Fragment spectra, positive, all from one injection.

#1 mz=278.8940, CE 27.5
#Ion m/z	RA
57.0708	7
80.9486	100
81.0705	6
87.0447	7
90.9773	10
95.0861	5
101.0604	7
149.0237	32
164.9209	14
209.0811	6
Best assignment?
Unassigned. The spectrum may be mixed. RT 0.7 min.

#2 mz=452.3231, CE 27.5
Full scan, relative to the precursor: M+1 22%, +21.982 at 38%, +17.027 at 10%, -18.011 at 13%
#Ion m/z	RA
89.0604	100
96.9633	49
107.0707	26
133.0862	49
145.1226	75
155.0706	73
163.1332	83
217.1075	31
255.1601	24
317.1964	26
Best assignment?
[M+NH4]+ of C22H42O8, probably Bis[2-(2-butoxyethoxy)ethyl] hexandioate, CCCCOCCOCCOC(=O)CCCCC(=O)OCCOCCOCCCC. (p = 0.70). RT 0.7 min.
Structure candidates for C22H42O8 [M+NH4]+, most likely first: Bis[2-(2-butoxyethoxy)ethyl] hexandioate, CCCCOCCOCCOC(=O)CCCCC(=O)OCCOCCOCCCC, p=0.70; something else, p=0.30
Annotated peaks: 89.0604 C4H9O2+; 107.0707 C4H11O3+; 133.0862 C6H13O3+; 145.1226 C8H17O2+; 155.0706 C8H11O3+; 163.1332 C8H19O3+; 217.1075 C10H17O5+

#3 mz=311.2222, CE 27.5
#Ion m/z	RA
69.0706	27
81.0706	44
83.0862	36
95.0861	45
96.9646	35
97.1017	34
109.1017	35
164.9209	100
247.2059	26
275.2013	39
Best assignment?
Composition C18H31O4+; not identified further. (p = 0.94) The spectrum may be mixed. RT 0.7 min.
Annotated peaks: 69.0706 C5H9+; 81.0706 C6H9+; 83.0862 C6H11+; 95.0861 C7H11+; 97.1017 C7H13+; 109.1017 C8H13+; 247.2059 C17H27O+ (CH2O2 + H2O lost); 275.2013 C18H27O2+ (2 H2O lost)

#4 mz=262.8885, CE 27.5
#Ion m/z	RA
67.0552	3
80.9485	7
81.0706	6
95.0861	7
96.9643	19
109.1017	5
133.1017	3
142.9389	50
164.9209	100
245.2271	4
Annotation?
Likely inorganic or metal-containing ion. (p = 0.80) The spectrum may be mixed. RT 0.7 min.

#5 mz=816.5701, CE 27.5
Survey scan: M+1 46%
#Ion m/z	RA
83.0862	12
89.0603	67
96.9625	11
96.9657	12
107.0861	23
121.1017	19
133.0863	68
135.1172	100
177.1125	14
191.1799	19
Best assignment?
Best ion formula, uncertain: C40H82NO15+. This spectrum alone may not be enough to confirm it. (p = 0.83). RT 0.7 min.
Structure candidates for C40H78O15 [M+NH4]+, most likely first: CCCCCCCC(=O)OCCOCCOCCOCCOCCOCCOCCOCCOCCOCCOCCOCCOC(=O)CCCCCCC, p=0.31; CCCCCCCCCC(=O)OCCOCCOCCOCCOCCOCCOCCOCCOCCOCCOCCOCCOC(=O)CCCCC, p=0.08; CCCCC(CC)C(=O)OCCOCCOCCOCCOCCOCCOCCOCCOCCOCCOCCOCCOC(=O)C(CC)CCCC, p=0.08; CCCCCCCC(=O)OCCOCCOCCOCCOCCOCCOCCOCCOCCOCCOCCOCCOC(=O)C(CC)CCCC, p=0.06; something else, p=0.47
Annotated peaks: 83.0862 C6H11+; 89.0603 C4H9O2+; 107.0861 C8H11+; 121.1017 C9H13+; 133.0863 C6H13O3+; 135.1172 C10H15+; 177.1125 C8H17O4+; 191.1799 C14H23+

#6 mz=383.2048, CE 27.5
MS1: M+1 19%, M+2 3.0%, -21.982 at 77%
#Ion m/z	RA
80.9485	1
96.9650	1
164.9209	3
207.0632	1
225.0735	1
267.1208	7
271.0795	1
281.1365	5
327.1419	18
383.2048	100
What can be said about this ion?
[M+Na]+ of C18H32O7, probably Tributyl citrate, CCCCOC(=O)CC(O)(CC(=O)OCCCC)C(=O)OCCCC. (p = 0.88). RT 0.7 min.
Structure candidates for C18H32O7 [M+Na]+, most likely first: Tributyl citrate, CCCCOC(=O)CC(O)(CC(=O)OCCCC)C(=O)OCCCC, p=0.88; tris(2-methylpropyl) 2-hydroxypropane-1,2,3-tricarboxylate, CC(C)COC(=O)CC(O)(CC(=O)OCC(C)C)C(=O)OCC(C)C, p=0.06; something else, p=0.06
Annotated peaks: 207.0632 C9H12NaO4+; 267.1208 C12H20NaO5+; 281.1365 C13H22NaO5+; 327.1419 C14H24NaO7+ (C4H8 lost); 383.2048 C18H32NaO7+ (precursor)

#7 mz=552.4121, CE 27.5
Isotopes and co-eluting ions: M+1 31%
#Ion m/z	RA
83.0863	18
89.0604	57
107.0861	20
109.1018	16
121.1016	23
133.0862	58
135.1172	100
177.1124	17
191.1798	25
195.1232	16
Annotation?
Best ion formula, uncertain: C28H58NO9+. (p = 0.64). RT 0.7 min.
Annotated peaks: 83.0863 C6H11+; 89.0604 C4H9O2+; 107.0861 C8H11+; 109.1018 C8H13+; 121.1016 C9H13+; 133.0862 C6H13O3+; 135.1172 C10H15+; 177.1124 C8H17O4+; 191.1798 C14H23+; 195.1232 C8H19O5+

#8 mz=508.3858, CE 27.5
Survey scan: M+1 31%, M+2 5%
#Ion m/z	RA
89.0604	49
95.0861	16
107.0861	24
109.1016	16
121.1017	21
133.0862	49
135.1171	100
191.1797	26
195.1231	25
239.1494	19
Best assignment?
Likely formula C26H50O8 ([M+NH4]+, ion C26H54NO8+). (p = 0.77). RT 0.7 min.
Annotated peaks: 89.0604 C4H9O2+; 95.0861 C7H11+; 107.0861 C8H11+; 109.1016 C8H13+; 121.1017 C9H13+; 133.0862 C6H13O3+; 135.1171 C10H15+; 191.1797 C14H23+; 195.1231 C8H19O5+; 239.1494 C10H23O6+

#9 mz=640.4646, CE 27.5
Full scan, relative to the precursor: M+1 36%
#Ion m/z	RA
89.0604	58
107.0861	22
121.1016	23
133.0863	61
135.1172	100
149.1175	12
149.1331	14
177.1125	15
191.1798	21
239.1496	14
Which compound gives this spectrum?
Best ion formula, uncertain: C32H66NO11+. This spectrum alone may not be enough to confirm it. (p = 0.79). RT 0.7 min.
Annotated peaks: 89.0604 C4H9O2+; 107.0861 C8H11+; 121.1016 C9H13+; 133.0863 C6H13O3+; 135.1172 C10H15+; 149.1175 C7H17O3+; 149.1331 C11H17+; 177.1125 C8H17O4+; 191.1798 C14H23+; 239.1496 C10H23O6+

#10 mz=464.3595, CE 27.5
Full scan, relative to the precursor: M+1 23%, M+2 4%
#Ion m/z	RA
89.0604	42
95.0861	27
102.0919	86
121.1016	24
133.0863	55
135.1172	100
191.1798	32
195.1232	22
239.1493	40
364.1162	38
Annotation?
Best ion formula, uncertain: C24H50NO7+. This spectrum alone may not be enough to confirm it. (p = 0.81). RT 0.7 min.
Annotated peaks: 95.0861 C7H11+; 121.1016 C9H13+; 135.1172 C10H15+; 191.1798 C14H23+; 195.1232 C8H19O5+; 239.1493 C10H23O6+

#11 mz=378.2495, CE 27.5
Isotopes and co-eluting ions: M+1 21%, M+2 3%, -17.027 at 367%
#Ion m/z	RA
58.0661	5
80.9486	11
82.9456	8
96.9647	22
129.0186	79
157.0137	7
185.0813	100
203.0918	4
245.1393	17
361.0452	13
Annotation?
[M+NH4]+ of C18H32O7, probably Tributyl citrate, CCCCOC(=O)CC(O)(CC(=O)OCCCC)C(=O)OCCCC. Class: Carboxylic acids and derivatives. (p = 0.70). RT 0.7 min.
Structure candidates for C18H32O7 [M+NH4]+, most likely first: Tributyl citrate, CCCCOC(=O)CC(O)(CC(=O)OCCCC)C(=O)OCCCC, p=0.70; tris(2-methylpropyl) 2-hydroxypropane-1,2,3-tricarboxylate, CC(C)COC(=O)CC(O)(CC(=O)OCC(C)C)C(=O)OCC(C)C, p=0.05; dibutyl 2-(1-butylperoxyethenyl)-2-hydroxybutanedioate, C=C(OOCCCC)C(O)(CC(=O)OCCCC)C(=O)OCCCC, p=0.03; something else, p=0.22
Annotated peaks: 129.0186 C5H5O4+; 157.0137 C6H5O5+; 185.0813 C9H13O4+; 203.0918 C9H15O5+; 245.1393 C12H21O5+

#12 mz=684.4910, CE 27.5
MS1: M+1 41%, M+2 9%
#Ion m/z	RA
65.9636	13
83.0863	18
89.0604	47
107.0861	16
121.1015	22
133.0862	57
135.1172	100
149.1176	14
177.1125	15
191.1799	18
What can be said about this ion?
Best ion formula, uncertain: C34H70NO12+. (p = 0.70). RT 0.7 min.
Structure candidates for C34H66O12 [M+NH4]+, most likely first: CC(C)CC(C)(C#CC(C)(CC(C)C)OCCOCCOCCOCCOCCO)OCCOCCOCCOCCOCCO, p=0.35; something else, p=0.65
Annotated peaks: 83.0863 C6H11+; 89.0604 C4H9O2+; 107.0861 C8H11+; 121.1015 C9H13+; 133.0862 C6H13O3+; 135.1172 C10H15+; 149.1176 C7H17O3+; 177.1125 C8H17O4+; 191.1799 C14H23+

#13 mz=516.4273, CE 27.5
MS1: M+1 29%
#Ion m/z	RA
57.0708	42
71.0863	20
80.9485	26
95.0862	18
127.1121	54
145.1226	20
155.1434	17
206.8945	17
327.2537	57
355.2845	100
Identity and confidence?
Composition C29H58NO6+; not identified further. Class: Glycerolipids. (p = 1.00). RT 0.7 min.
Annotated peaks: 57.0708 C4H9+; 71.0863 C5H11+; 95.0862 C7H11+; 127.1121 C8H15O+; 145.1226 C8H17O2+; 155.1434 C10H19O+; 327.2537 C19H35O4+

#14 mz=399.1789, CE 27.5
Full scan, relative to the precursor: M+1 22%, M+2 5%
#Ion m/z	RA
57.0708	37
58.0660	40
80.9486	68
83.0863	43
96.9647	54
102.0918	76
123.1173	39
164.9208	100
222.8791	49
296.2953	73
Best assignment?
Composition C18H32KO7+; not identified further. Another ion of the same compound would help confirm this. Much of the strong signal is not assigned to this ion. RT 0.8 min.

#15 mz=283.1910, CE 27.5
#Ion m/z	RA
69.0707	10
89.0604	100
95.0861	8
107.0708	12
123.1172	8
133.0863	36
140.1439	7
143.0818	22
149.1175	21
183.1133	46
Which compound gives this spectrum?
Best ion formula, uncertain: C16H27O4+. (p = 0.55) The spectrum may be mixed. RT 0.8 min.
Annotated peaks: 69.0707 C5H9+; 95.0861 C7H11+; 107.0708 C4H11O3+; 123.1172 C9H15+; 149.1175 C7H17O3+

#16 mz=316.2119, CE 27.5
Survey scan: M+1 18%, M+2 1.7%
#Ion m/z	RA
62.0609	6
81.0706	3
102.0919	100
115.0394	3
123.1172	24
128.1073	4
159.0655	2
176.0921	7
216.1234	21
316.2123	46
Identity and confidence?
Likely formula C16H29NO5 ([M+H]+, ion C16H30NO5+). (p = 0.88). RT 0.8 min.
Structure candidates for C16H29NO5 [M+H]+, most likely first: COC(=O)CCC(=O)OCCN1C(C)(C)CC(O)CC1(C)C, p=0.11; CC1(C)CC(OC(=O)CCCC(=O)O)CC(C)(C)N1CCO (in silico), p=0.03; COC(=O)CCC(=O)OC1CC(C)(C)N(CCO)C(C)(C)C1 (in silico), p=0.03; something else, p=0.83
Annotated peaks: 62.0609 C2H8NO+; 102.0919 C5H12NO+; 123.1172 C9H15+; 176.0921 C7H14NO4+; 216.1234 C10H18NO4+; 316.2123 C16H30NO5+ (precursor)

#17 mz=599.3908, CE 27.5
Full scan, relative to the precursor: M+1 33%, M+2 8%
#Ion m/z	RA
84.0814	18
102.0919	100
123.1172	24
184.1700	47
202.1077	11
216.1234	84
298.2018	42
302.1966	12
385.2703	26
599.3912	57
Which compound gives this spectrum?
Formula candidates: C31H55N2O9+, score 0.69. If C31H55N2O9+: fragment formulas: 385.2703 C20H37N2O5+, 302.1966 C15H28NO5+, 298.2018 C16H28NO4+, 216.1234 C10H18NO4+, 202.1077 C9H16NO4+, 184.1700 C11H22NO+, 123.1172 C9H15+, 102.0919 C5H12NO+, 84.0814 C5H10N+. RT 0.8 min.

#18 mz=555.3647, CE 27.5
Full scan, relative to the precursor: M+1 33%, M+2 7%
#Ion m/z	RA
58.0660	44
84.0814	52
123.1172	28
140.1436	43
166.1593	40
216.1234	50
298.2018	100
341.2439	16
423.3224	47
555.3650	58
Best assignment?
Likely formula C29H50N2O8 ([M+H]+, ion C29H51N2O8+). (p = 0.90). RT 0.8 min.
Annotated peaks: 58.0660 C3H8N+; 84.0814 C5H10N+; 123.1172 C9H15+; 140.1436 C9H18N+; 166.1593 C11H20N+; 216.1234 C10H18NO4+; 298.2018 C16H28NO4+; 341.2439 C18H33N2O4+; 423.3224 C24H43N2O4+; 555.3650 C29H51N2O8+ (precursor)

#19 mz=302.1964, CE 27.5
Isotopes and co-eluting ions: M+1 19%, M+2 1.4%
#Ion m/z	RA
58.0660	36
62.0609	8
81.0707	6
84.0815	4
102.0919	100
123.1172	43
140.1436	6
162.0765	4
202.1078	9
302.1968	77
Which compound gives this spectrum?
[M+H]+ of C15H27NO5; a weak lead is CC1(C)CC(OC(=O)CCC(=O)O)CC(C)(C)N1CCO or something close to it. (p = 0.50). RT 0.8 min.
Structure candidates for C15H27NO5 [M+H]+, most likely first: CC1(C)CC(O)CC(C)(C)N1CCOC(=O)CCC(=O)O, p=0.30; CC1(C)CC(OC(=O)CCC(=O)O)CC(C)(C)N1CCO, p=0.30; something else, p=0.40
Annotated peaks: 58.0660 C3H8N+; 62.0609 C2H8NO+; 81.0707 C6H9+; 102.0919 C5H12NO+; 123.1172 C9H15+; 140.1436 C9H18N+; 202.1078 C9H16NO4+; 302.1968 C15H28NO5+ (precursor)

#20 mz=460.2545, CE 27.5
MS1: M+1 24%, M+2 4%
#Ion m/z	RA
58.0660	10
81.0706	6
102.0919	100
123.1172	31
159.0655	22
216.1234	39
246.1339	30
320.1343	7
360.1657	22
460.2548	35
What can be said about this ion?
Formula candidates: C22H38NO9+, score 0.82. If C22H38NO9+: fragment formulas: 360.1657 C16H26NO8+, 320.1343 C13H22NO8+, 246.1339 C11H20NO5+, 216.1234 C10H18NO4+, 159.0655 C7H11O4+, 123.1172 C9H15+, 81.0706 C6H9+. RT 0.8 min.

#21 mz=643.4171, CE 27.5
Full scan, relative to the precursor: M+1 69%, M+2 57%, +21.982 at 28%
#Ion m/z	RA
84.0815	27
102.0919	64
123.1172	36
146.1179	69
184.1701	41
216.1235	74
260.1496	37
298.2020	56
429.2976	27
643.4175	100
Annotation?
Best ion formula, uncertain: C33H59N2O10+. (p = 0.59). RT 0.8 min.
Annotated peaks: 84.0815 C5H10N+; 102.0919 C5H12NO+; 123.1172 C9H15+; 146.1179 C7H16NO2+; 184.1701 C11H22NO+; 216.1235 C10H18NO4+; 260.1496 C12H22NO5+; 298.2020 C16H28NO4+; 429.2976 C22H41N2O6+; 643.4175 C33H59N2O10+ (precursor)

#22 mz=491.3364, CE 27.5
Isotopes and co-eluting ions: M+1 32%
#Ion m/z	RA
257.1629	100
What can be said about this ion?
Best ion formula, uncertain: C28H44N4NaO2+. (p = 0.83). RT 0.8 min.
Annotated peaks: 257.1629 C14H22N2NaO+

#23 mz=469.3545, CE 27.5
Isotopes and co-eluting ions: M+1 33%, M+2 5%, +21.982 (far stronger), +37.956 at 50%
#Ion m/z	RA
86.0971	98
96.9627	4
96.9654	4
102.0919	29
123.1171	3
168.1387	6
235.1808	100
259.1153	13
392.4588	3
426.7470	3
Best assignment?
Best ion formula, uncertain: C28H45N4O2+. (p = 0.87). RT 0.8 min.
Annotated peaks: 86.0971 C5H12N+; 102.0919 C5H12NO+; 168.1387 C10H18NO+; 235.1808 C14H23N2O+

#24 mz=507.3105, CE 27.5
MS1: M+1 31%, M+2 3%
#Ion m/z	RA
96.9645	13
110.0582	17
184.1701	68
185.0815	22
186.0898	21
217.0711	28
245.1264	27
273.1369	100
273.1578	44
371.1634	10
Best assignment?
Best ion formula, uncertain: C28H44KN4O2+. Another ion of the same compound would help confirm this. (p = 0.84). RT 0.8 min.
Annotated peaks: 110.0582 C4H6N4+•; 184.1701 C11H22NO+; 185.0815 C5H14KN4O+; 186.0898 C7H17KNO2+; 273.1369 C14H22KN2O+

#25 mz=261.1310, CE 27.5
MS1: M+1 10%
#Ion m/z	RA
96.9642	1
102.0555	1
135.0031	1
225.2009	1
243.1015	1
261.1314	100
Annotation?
Best ion formula, uncertain: C10H22NaO6+. A better scan would help confirm this. RT 0.8 min.

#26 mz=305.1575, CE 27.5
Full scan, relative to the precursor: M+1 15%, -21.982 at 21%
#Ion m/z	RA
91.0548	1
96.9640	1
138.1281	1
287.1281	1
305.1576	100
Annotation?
Composition C12H26NaO7+; not identified further. Another ion of the same compound would help confirm this. RT 0.8 min.

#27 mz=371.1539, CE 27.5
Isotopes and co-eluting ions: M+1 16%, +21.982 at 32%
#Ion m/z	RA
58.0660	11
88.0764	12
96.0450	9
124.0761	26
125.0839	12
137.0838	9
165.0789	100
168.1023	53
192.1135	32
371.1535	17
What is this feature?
Small ions: 124.0761 C7H10NO+, 96.0450 C5H6NO+, 88.0764 C4H10NO+. Formula candidates: C19H23N4O2S+, score 0.24. RT 0.8 min.

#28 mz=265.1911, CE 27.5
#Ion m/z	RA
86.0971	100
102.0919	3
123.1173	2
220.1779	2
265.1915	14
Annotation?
Small ions: 86.0971 C5H12N+. Formula candidates: C15H25N2O2+, score 0.83. Top candidate: [M+H]+ of C15H24N2O2. RT 0.8 min.

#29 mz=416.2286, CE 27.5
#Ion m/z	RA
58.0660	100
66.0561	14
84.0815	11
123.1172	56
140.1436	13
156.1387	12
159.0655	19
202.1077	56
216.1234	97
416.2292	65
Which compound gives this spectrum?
Likely formula C20H33NO8 ([M+H]+, ion C20H34NO8+). A better scan would help confirm this. (p = 0.89). RT 0.9 min.
Annotated peaks: 58.0660 C3H8N+; 84.0815 C5H10N+; 123.1172 C9H15+; 140.1436 C9H18N+; 156.1387 C9H18NO+; 159.0655 C7H11O4+; 202.1077 C9H16NO4+; 216.1234 C10H18NO4+; 416.2292 C20H34NO8+ (precursor)

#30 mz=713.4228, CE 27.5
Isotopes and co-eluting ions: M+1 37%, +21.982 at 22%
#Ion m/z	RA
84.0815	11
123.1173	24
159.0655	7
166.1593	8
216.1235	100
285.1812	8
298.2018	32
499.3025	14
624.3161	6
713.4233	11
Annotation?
Likely formula C17H31NO6 ([2M+Na]+, ion C34H62N2NaO12+). Another ion of the same compound would help confirm this. (p = 0.85). RT 0.9 min.
Annotated peaks: 84.0815 C5H10N+; 123.1173 C9H15+; 159.0655 C7H11O4+; 166.1593 C11H20N+; 216.1235 C10H18NO4+; 285.1812 C14H25N2O4+; 298.2018 C16H28NO4+; 713.4233 C34H62N2NaO12+ (precursor)

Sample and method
Sample origin: Homo sapiens
Instrument: Thermo Q Exactive Orbitrap
Preparation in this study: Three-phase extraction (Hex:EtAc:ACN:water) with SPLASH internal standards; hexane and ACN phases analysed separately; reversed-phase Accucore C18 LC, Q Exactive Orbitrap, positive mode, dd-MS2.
Extract: acetonitrile phase (polar lipids)
Material: adipose tissue
Clinical group: healthy
Run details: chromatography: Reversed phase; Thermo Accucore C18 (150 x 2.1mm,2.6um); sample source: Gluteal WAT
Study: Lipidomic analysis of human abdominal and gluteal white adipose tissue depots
